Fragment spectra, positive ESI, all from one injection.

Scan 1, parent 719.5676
#1 124.997:5
#2 184.071:100 C5H15NO4P+
#3 185.076:7
#4 385.270:3
#5 556.533:2
#6 577.528:3
#7 578.522:2
#8 719.574:35
Annotation: Ion C39H80N2O7P+, likely [M+H]+ of C39H79N2O7P; structure open. (p = 0.90). It comes off at 732 s.

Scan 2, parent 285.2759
#1 85.100:3 C6H13+
#2 89.059:4
#3 117.091:3 C6H13O2+ (loss of C12H24)
#4 125.093:3
#5 126.966:3
#6 131.104:5 C7H15O2+ (loss of C11H22)
#7 139.110:3 C9H15O+ (loss of C9H22O)
#8 140.983:3
#9 201.090:3
#10 235.883:3
#11 239.237:3
#12 243.158:3
#13 245.888:3
#14 257.212:4
#15 257.245:79 C16H33O2+ (loss of C2H4)
#16 258.248:11
#17 261.891:10
#18 262.885:5
#19 263.886:4
#20 275.256:13
#21 279.912:3
#22 285.276:100 precursor
Annotation: [M+H]+ of C18H36O2; a weak lead is ethyl hexadecanoate, CCCCCCCCCCCCCCCC(=O)OCC or something close to it. (p = 0.58). It comes off at 733 s.
Structure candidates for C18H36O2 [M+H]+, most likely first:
ethyl hexadecanoate, CCCCCCCCCCCCCCCC(=O)OCC 0.58
stearic acid, CCCCCCCCCCCCCCCCCC(=O)O 0.06
not listed 0.36

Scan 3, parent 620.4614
#1 135.114:14 C10H15+
#2 149.129:12
#3 183.176:14
#4 184.179:7
#5 201.182:9 C12H25O2+
#6 226.215:10 C14H28NO+
#7 247.240:11 C18H31+
#8 257.211:100 C15H29O3+
#9 265.250:27 C18H33O+
#10 271.222:16 C16H31O3+
#11 311.292:84 C20H39O2+
#12 314.308:7
#13 364.257:35 C18H39NO4P+
#14 365.260:13
#15 380.219:19 C17H35NO6P+
#16 439.305:10
#17 479.444:21 C31H59O3+ (loss of C2H8NO4P)
#18 480.444:22
#19 601.572:8
#20 603.488:9
#21 617.512:10
#22 620.461:58 precursor
Annotation: Ion C33H67NO7P+, likely [M+H]+ of C33H66NO7P; structure open. Likely class: Glycerophospholipids. (p = 0.75). It comes off at 735 s.

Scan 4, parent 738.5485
#1 91.055:1
#2 149.096:1 C10H13O+
#3 178.117:1 C9H17NNaO+
#4 181.084:1 C10H13O3+
#5 184.069:8
#6 186.074:2
#7 197.130:1
#8 204.083:2
#9 279.159:1
#10 311.256:1
#11 362.171:1
#12 364.192:2
#13 560.506:2
#14 591.161:2
#15 597.489:7
#16 598.493:3
#17 674.500:1
#18 719.493:1
#19 735.469:1
#20 735.512:2
#21 736.528:1
#22 738.548:100 precursor
Annotation: Tentative composition C40H77NNaO9+. This ion alone may not settle the call. (p = 0.85). It comes off at 739 s.

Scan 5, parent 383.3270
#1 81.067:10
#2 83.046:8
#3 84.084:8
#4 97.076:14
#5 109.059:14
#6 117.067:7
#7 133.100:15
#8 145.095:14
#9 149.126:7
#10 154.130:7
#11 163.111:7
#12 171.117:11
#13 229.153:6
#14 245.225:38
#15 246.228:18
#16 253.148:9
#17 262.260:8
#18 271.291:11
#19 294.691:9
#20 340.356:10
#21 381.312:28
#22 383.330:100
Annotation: Small ions: 133.100 C10H13+, 97.076 C5H9N2+. It comes off at 740 s.

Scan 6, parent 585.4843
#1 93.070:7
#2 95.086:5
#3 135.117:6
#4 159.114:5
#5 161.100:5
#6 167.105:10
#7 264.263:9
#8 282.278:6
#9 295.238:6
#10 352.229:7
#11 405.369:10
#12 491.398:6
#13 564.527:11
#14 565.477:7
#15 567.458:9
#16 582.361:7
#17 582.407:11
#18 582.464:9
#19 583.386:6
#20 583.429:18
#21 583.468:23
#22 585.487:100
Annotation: Tentative composition C38H65O4+. This scan alone may not settle the call. It comes off at 741 s.

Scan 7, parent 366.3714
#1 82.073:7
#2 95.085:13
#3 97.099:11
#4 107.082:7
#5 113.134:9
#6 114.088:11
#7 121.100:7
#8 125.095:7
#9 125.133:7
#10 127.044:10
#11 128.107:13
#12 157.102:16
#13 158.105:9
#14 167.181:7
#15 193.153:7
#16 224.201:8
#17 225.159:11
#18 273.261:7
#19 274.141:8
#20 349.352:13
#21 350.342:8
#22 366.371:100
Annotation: The ion is C24H48NO+. This scan alone may not settle the call. It comes off at 741 s.

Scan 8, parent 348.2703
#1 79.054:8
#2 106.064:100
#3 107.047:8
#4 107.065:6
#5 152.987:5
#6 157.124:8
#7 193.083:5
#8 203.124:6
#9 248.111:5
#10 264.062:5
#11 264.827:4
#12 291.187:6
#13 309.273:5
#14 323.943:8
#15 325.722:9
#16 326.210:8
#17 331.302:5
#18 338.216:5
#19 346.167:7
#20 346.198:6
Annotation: Small ions: 79.054 C6H7+. Ranked ion formulas (unconfirmed): C18H38NO5+ (score 0.10, explains 31%). It comes off at 742 s.

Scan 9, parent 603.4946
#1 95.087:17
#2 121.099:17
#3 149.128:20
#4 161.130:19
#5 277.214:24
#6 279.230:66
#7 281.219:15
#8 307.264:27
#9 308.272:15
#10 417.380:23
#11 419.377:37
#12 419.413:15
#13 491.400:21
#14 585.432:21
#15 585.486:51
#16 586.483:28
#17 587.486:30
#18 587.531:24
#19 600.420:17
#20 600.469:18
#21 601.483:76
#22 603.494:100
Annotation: Tentative composition C38H67O5+. It comes off at 742 s.

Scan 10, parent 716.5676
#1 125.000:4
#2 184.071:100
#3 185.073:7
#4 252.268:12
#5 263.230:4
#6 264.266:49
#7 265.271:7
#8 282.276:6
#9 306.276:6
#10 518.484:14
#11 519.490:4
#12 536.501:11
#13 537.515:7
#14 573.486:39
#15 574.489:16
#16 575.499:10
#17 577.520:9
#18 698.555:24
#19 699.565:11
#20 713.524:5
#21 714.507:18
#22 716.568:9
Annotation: Precursor loses H2O to 698.555, C6H12O6 to 536.501. It comes off at 744 s.

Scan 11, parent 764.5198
#1 95.084:6 C7H11+
#2 109.099:14 C8H13+
#3 164.005:7
#4 184.069:36
#5 185.074:11
#6 203.178:16 C15H23+
#7 293.212:6
#8 306.284:7
#9 330.280:8
#10 337.274:26
#11 464.286:5 C26H43NO4P+
#12 585.529:5
#13 623.505:100
#14 624.507:39
#15 625.476:11
#16 687.511:8
#17 760.571:12
#18 761.549:11
#19 761.625:6
#20 762.550:6
#21 762.590:10
#22 764.520:75 precursor
Annotation: The ion is C43H75NO8P+. (p = 1.00). It comes off at 745 s.

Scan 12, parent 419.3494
#1 111.116:2
#2 125.059:9 C7H9O2+
#3 141.051:3
#4 141.070:2
#5 153.052:78 C8H9O3+
#6 154.056:8
#7 167.067:3
#8 171.136:2
#9 175.105:2
#10 216.186:2
#11 237.901:2
#12 258.184:2
#13 279.193:2
#14 375.328:3
#15 383.328:3
#16 419.350:100 precursor
Annotation: Ion C27H47O3+, likely [M+H]+ of C27H46O3; structure open. (p = 0.88). It comes off at 747 s.
Structure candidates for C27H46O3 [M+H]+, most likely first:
CCCCCCCCCCCCCCCCCCCCC1=CC(=O)C=C(OC)C1=O (in silico) 0.08
COc1c(O)cc(O)cc1CCC(C)CCCC(C)CCCC(C)CCC=C(C)C 0.04
not listed 0.88

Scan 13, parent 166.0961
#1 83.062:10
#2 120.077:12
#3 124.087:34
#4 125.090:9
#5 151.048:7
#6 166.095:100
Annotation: The ion is C8H12N3O+. This scan alone may not settle the call. It comes off at 749 s.

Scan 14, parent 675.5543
#1 121.098:6
#2 124.110:4
#3 164.005:4
#4 176.950:5
#5 184.069:30
#6 215.175:6
#7 221.149:6
#8 238.186:4
#9 247.168:7 C16H23O2+
#10 248.166:5
#11 283.262:17 C18H35O2+
#12 284.263:6
#13 299.267:6
#14 357.277:100 C24H37O2+
#15 358.281:14
#16 359.301:6
#17 375.286:8 C24H39O3+
#18 535.466:17 C34H63O4+ (loss of C8H12O2)
#19 639.544:7
#20 672.454:15
#21 672.517:17
#22 673.518:32
Annotation: Tentative composition C42H75O6+. (p = 0.57). It comes off at 750 s.

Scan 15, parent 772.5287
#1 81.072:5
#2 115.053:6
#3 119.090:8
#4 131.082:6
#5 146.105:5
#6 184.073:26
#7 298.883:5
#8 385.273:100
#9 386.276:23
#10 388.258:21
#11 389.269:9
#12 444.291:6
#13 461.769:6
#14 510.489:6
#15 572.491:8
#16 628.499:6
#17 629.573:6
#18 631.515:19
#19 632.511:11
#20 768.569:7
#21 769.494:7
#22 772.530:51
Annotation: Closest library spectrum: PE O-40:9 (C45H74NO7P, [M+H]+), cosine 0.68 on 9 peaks; too weak to name it. It comes off at 752 s.

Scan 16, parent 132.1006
#1 86.097:52 C5H12N+ (loss of CH2O2)
#2 87.098:7
#3 88.002:5
#4 90.055:10 C3H8NO2+ (loss of C3H6)
#5 100.010:8
#6 111.020:6
#7 113.087:7
#8 121.967:6
#9 132.100:100 precursor
Annotation: Ion C6H14NO2+, likely [M+H]+ of C6H13NO2; structure open. This scan alone may not settle the call. (p = 0.81). It comes off at 753 s.
Structure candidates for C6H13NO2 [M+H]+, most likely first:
Leucine, CC(C)CC(N)C(=O)O 0.26
Isoleucine, CCC(C)C(N)C(=O)O 0.05
not listed 0.69

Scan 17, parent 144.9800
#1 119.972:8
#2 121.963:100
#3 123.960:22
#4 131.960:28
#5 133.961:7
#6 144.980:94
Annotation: Reads as inorganic or metal-containing ion. This scan alone may not settle the call. (p = 0.78). It comes off at 754 s.

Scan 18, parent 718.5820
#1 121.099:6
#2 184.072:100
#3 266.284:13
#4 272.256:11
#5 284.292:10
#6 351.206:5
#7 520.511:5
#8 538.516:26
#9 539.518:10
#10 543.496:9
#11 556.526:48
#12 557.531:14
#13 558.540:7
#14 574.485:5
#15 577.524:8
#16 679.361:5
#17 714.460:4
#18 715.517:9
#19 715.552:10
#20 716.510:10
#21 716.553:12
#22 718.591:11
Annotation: Precursor loses C6H10O5 to 556.526, C6H12O6 to 538.516. It comes off at 758 s.

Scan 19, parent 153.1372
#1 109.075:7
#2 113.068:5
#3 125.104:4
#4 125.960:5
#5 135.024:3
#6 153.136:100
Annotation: The ion is C9H17N2+. It comes off at 759 s.

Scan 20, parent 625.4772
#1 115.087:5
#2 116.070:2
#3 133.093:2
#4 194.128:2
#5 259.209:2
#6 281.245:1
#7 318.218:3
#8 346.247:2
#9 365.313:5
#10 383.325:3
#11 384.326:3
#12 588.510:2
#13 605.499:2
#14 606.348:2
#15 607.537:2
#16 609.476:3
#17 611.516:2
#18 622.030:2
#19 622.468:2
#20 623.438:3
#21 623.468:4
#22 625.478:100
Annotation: Tentative composition C40H65O5+. This scan alone may not settle the call. It comes off at 762 s.

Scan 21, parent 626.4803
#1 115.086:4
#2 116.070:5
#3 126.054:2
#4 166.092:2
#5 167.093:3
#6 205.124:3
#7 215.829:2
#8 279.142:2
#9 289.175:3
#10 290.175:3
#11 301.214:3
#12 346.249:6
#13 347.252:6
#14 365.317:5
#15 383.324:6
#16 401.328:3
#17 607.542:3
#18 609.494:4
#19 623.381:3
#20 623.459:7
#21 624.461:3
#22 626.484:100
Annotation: Tentative composition C40H65O5+. What was isolated is the M+1 isotope of that ion. It comes off at 766 s.

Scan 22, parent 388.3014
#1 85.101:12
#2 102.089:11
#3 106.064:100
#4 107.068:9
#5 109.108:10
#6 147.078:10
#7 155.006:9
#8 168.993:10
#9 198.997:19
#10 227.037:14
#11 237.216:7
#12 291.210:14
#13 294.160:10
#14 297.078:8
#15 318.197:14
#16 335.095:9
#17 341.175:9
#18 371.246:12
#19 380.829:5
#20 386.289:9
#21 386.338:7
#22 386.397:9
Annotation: Small ions: 85.101 C6H13+. Ranked ion formulas (unconfirmed): C21H42NO5+ (score 0.15, explains 36%). It comes off at 768 s.

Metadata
Sample origin: Mus musculus
Acquired on: maXis
Preparation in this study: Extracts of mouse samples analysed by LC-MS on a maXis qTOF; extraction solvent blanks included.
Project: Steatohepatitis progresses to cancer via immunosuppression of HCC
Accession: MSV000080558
